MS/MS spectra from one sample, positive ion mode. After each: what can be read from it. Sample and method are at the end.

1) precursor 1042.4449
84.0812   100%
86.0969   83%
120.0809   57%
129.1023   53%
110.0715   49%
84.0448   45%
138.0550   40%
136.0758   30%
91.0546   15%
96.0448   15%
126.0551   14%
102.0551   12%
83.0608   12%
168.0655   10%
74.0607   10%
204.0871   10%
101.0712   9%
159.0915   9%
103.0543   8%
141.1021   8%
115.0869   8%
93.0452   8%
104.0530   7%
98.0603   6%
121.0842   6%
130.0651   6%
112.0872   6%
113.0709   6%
Low-mass fragments fit 159.0915 C10H11N2+, 130.0651 C9H8N+, 126.0551 C6H8NO2+, 120.0809 C8H10N+, 115.0869 C5H11N2O+, 113.0709 C5H9N2O+, 112.0872 C5H10N3+, 110.0715 C5H8N3+, 103.0543 C8H7+, 102.0551 C4H8NO2+, 101.0712 C4H9N2O+, 98.0603 C5H8NO+, 96.0448 C5H6NO+, 93.0452 C5H5N2+, 91.0546 C7H7+, 86.0969 C5H12N+, 84.0812 C5H10N+, 84.0448 C4H6NO+, 83.0608 C4H7N2+, 74.0607 C3H8NO+. Commonly read as 120.0809 (phenylalanine immonium), 110.0715 (histidine immonium), 86.0969 (leucine or isoleucine immonium), though other structures fit. Observed at 5.9 min.

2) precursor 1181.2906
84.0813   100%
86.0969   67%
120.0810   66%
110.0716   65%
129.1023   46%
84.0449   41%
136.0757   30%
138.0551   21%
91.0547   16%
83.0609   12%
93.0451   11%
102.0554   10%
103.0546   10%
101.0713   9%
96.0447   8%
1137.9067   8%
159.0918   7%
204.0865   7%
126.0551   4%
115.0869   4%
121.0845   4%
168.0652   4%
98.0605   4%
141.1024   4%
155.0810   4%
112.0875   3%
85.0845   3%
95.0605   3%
Low-mass fragments fit 159.0918 C10H11N2+, 120.0810 C8H10N+, 110.0716 C5H8N3+, 103.0546 C8H7+, 102.0554 C4H8NO2+, 101.0713 C4H9N2O+, 96.0447 C5H6NO+, 93.0451 C5H5N2+, 91.0547 C7H7+, 86.0969 C5H12N+, 84.0813 C5H10N+, 84.0449 C4H6NO+, 83.0609 C4H7N2+. Commonly read as 120.0810 (phenylalanine immonium), 110.0716 (histidine immonium), 91.0547 (benzyl or tropylium), though other structures fit. Observed at 6.1 min.

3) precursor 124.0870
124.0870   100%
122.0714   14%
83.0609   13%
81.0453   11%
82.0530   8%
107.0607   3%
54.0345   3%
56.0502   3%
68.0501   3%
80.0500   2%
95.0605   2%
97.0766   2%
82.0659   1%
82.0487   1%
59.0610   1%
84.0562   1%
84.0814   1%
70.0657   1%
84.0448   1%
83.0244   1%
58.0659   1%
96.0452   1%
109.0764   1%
The ion is C6H10N3+. (p = 0.98). Observed at 5.2 min.
Peak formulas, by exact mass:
  m/z 54.0345 C3H4N+
  m/z 56.0502 C3H6N+
  m/z 58.0659 C3H8N+
  m/z 59.0610 C2H7N2+
  m/z 68.0501 C4H6N+
  m/z 70.0657 C4H8N+
  m/z 80.0500 C5H6N+
  m/z 81.0453 C4H5N2+
  m/z 82.0659 C5H8N+
  m/z 83.0609 C4H7N2+
  m/z 84.0562 C3H6N3+
  m/z 84.0814 C5H10N+
  m/z 95.0605 C5H7N2+
  m/z 97.0766 C5H9N2+
  m/z 107.0607 C6H7N2+
  m/z 124.0870 C6H10N3+ (precursor)

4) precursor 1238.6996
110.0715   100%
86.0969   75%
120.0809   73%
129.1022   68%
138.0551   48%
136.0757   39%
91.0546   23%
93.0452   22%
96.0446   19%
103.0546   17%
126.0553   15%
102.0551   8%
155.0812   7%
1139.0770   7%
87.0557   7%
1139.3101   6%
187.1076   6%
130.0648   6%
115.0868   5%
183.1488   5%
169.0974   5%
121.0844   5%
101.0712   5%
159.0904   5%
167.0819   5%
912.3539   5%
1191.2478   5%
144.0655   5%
Low-mass fragments fit 130.0648 C9H8N+, 126.0553 C6H8NO2+, 120.0809 C8H10N+, 115.0868 C5H11N2O+, 110.0715 C5H8N3+, 103.0546 C8H7+, 102.0551 C4H8NO2+, 101.0712 C4H9N2O+, 96.0446 C5H6NO+, 93.0452 C5H5N2+, 91.0546 C7H7+, 87.0557 C3H7N2O+, 86.0969 C5H12N+. Commonly read as 120.0809 (phenylalanine immonium), 110.0715 (histidine immonium), 91.0546 (benzyl or tropylium), though other structures fit. Observed at 6.1 min.

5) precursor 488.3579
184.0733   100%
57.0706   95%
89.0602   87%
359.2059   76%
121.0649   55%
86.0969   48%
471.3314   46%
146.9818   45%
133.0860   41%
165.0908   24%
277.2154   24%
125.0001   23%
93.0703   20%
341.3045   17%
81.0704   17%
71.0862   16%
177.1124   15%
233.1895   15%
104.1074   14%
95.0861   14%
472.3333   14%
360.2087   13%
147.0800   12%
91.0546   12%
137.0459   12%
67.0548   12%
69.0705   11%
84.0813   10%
Low-mass fragments fit 121.0649 C8H9O+, 104.1074 C5H14NO+, 95.0861 C7H11+, 93.0703 C7H9+, 91.0546 C7H7+, 89.0602 C4H9O2+, 86.0969 C5H12N+, 84.0813 C5H10N+, 81.0704 C6H9+, 71.0862 C5H11+, 69.0705 C5H9+, 67.0548 C5H7+, 57.0706 C4H9+. Commonly read as 89.0602 (polyethylene glycol unit), though other structures fit. Observed at 2.9 min.

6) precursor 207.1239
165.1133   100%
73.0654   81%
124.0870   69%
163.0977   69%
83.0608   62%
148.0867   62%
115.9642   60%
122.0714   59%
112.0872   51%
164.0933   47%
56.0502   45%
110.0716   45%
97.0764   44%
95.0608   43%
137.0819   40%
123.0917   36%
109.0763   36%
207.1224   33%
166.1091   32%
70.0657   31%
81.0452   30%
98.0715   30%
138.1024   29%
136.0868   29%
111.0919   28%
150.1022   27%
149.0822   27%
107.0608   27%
Ion formula probably C10H15N4O+. A better scan would help confirm this. (p = 0.84). Observed at 4.6 min.
Peak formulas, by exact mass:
  m/z 56.0502 C3H6N+
  m/z 70.0657 C4H8N+
  m/z 73.0654 C4H9O+
  m/z 81.0452 C4H5N2+
  m/z 83.0608 C4H7N2+
  m/z 95.0608 C5H7N2+
  m/z 97.0764 C5H9N2+
  m/z 98.0715 C4H8N3+
  m/z 107.0608 C6H7N2+
  m/z 109.0763 C6H9N2+
  m/z 110.0716 C5H8N3+
  m/z 111.0919 C6H11N2+
  m/z 112.0872 C5H10N3+
  m/z 122.0714 C6H8N3+
  m/z 123.0917 C7H11N2+
  m/z 124.0870 C6H10N3+
  m/z 136.0868 C7H10N3+
  m/z 137.0819 C6H9N4+
  m/z 138.1024 C7H12N3+
  m/z 148.0867 C8H10N3+
  m/z 149.0822 C7H9N4+
  m/z 150.1022 C8H12N3+
  m/z 163.0977 C8H11N4+
  m/z 165.1133 C8H13N4+
  m/z 207.1224 C10H15N4O+ (precursor)

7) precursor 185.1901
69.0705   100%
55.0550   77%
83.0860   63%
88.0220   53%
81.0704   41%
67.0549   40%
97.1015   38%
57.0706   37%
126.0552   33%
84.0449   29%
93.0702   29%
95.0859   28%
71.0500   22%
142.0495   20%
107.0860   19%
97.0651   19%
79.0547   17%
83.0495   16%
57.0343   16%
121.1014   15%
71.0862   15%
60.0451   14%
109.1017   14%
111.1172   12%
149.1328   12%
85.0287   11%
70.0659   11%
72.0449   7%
Low-mass fragments fit 111.1172 C8H15+, 97.1015 C7H13+, 83.0860 C6H11+, 71.0862 C5H11+, 71.0500 C4H7O+, 69.0705 C5H9+, 57.0706 C4H9+, 57.0343 C3H5O+, 55.0550 C4H7+. Observed at 0.2 min.

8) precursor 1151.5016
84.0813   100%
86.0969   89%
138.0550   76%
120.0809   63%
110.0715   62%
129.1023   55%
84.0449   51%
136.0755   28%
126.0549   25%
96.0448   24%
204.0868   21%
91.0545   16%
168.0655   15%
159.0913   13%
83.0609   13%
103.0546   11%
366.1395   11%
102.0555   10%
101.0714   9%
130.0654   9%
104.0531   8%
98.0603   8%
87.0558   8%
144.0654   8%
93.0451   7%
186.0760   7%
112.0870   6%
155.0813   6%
Low-mass fragments fit 144.0654 C6H10NO3+, 130.0654 C9H8N+, 120.0809 C8H10N+, 112.0870 C5H10N3+, 110.0715 C5H8N3+, 103.0546 C8H7+, 102.0555 C4H8NO2+, 101.0714 C4H9N2O+, 98.0603 C5H8NO+, 96.0448 C5H6NO+, 93.0451 C5H5N2+, 91.0545 C7H7+, 87.0558 C3H7N2O+, 86.0969 C5H12N+, 84.0813 C5H10N+, 84.0449 C4H6NO+, 83.0609 C4H7N2+. Commonly read as 120.0809 (phenylalanine immonium), 110.0715 (histidine immonium), 91.0545 (benzyl or tropylium), though other structures fit. Observed at 5.9 min.

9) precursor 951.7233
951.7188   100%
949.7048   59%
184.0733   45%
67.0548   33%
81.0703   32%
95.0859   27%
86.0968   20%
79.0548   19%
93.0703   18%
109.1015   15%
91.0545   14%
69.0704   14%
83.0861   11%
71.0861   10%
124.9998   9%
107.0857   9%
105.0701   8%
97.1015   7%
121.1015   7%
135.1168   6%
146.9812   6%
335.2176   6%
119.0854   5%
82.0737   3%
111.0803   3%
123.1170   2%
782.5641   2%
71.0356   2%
Low-mass fragments fit 135.1168 C10H15+, 121.1015 C9H13+, 119.0854 C9H11+, 109.1015 C8H13+, 107.0857 C8H11+, 105.0701 C8H9+, 97.1015 C7H13+, 95.0859 C7H11+, 93.0703 C7H9+, 91.0545 C7H7+, 86.0968 C5H12N+, 83.0861 C6H11+, 81.0703 C6H9+, 79.0548 C6H7+, 71.0861 C5H11+, 69.0704 C5H9+, 67.0548 C5H7+. Commonly read as 91.0545 (benzyl or tropylium), though other structures fit. Observed at 4.5 min.

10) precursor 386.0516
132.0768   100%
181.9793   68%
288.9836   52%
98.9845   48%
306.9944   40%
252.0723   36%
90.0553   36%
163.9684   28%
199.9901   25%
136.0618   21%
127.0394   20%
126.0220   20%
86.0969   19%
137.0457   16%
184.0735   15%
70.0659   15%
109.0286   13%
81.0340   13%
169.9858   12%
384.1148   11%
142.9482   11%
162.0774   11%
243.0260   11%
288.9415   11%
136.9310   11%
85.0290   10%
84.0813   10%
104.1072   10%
Low-mass fragments fit 127.0394 C6H7O3+, 109.0286 C6H5O2+, 104.1072 C5H14NO+, 90.0553 C3H8NO2+, 86.0969 C5H12N+, 85.0290 C4H5O2+, 84.0813 C5H10N+, 81.0340 C5H5O+, 70.0659 C4H8N+. Commonly read as 70.0659 (proline immonium), though other structures fit. Observed at 0.4 min.

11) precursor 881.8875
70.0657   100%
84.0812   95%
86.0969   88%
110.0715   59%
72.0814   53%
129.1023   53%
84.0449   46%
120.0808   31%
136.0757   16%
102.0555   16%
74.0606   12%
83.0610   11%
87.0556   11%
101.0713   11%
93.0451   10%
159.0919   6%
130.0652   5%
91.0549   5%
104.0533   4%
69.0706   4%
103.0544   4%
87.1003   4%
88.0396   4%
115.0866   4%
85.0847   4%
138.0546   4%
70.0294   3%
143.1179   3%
Low-mass fragments fit 159.0919 C10H11N2+, 130.0652 C9H8N+, 120.0808 C8H10N+, 110.0715 C5H8N3+, 102.0555 C4H8NO2+, 101.0713 C4H9N2O+, 93.0451 C5H5N2+, 87.0556 C3H7N2O+, 86.0969 C5H12N+, 84.0812 C5H10N+, 84.0449 C4H6NO+, 83.0610 C4H7N2+, 74.0606 C3H8NO+, 72.0814 C4H10N+, 70.0657 C4H8N+. Commonly read as 120.0808 (phenylalanine immonium), 110.0715 (histidine immonium), 86.0969 (leucine or isoleucine immonium), though other structures fit. Observed at 6.1 min.

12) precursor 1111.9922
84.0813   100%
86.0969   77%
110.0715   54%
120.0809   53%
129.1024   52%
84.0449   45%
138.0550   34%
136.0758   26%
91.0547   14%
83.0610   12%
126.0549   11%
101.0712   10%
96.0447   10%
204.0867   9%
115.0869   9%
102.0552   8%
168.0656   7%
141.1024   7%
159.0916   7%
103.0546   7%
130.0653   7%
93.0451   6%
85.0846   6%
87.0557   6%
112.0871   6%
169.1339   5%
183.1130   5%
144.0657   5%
Low-mass fragments fit 169.1339 C9H17N2O+, 159.0916 C10H11N2+, 144.0657 C6H10NO3+, 130.0653 C9H8N+, 120.0809 C8H10N+, 115.0869 C5H11N2O+, 112.0871 C5H10N3+, 110.0715 C5H8N3+, 103.0546 C8H7+, 102.0552 C4H8NO2+, 101.0712 C4H9N2O+, 96.0447 C5H6NO+, 93.0451 C5H5N2+, 91.0547 C7H7+, 87.0557 C3H7N2O+, 86.0969 C5H12N+, 84.0813 C5H10N+, 84.0449 C4H6NO+, 83.0610 C4H7N2+. Commonly read as 120.0809 (phenylalanine immonium), 110.0715 (histidine immonium), 84.0813 (lysine or pipecolate immonium), though other structures fit. Observed at 6.0 min.

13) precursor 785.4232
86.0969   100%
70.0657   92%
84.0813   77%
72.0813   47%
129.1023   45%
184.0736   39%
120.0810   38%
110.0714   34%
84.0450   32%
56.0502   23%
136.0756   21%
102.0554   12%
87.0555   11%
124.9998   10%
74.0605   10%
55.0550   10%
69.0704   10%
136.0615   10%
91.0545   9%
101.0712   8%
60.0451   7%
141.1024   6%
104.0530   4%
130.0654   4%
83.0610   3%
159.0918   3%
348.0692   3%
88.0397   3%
Low-mass fragments fit 141.1024 C7H13N2O+, 120.0810 C8H10N+, 110.0714 C5H8N3+, 102.0554 C4H8NO2+, 101.0712 C4H9N2O+, 91.0545 C7H7+, 87.0555 C3H7N2O+, 86.0969 C5H12N+, 84.0813 C5H10N+, 84.0450 C4H6NO+, 74.0605 C3H8NO+, 72.0813 C4H10N+, 70.0657 C4H8N+, 69.0704 C5H9+, 60.0451 C2H6NO+, 56.0502 C3H6N+, 55.0550 C4H7+. Commonly read as 120.0810 (phenylalanine immonium), 110.0714 (histidine immonium), 84.0813 (lysine or pipecolate immonium), though other structures fit. Observed at 6.0 min.

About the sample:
Species: Mus musculus
Instrument: Q Exactive
Preparation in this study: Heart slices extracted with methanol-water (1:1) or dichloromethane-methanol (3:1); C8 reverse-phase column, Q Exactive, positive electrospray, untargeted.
Run details: latitude and longitude as deposited: 35.19 N, 97.44 W; method: C8 column, positive mode, Q Exactive; extract: methanol-water (1:1); material: heart slices
Project: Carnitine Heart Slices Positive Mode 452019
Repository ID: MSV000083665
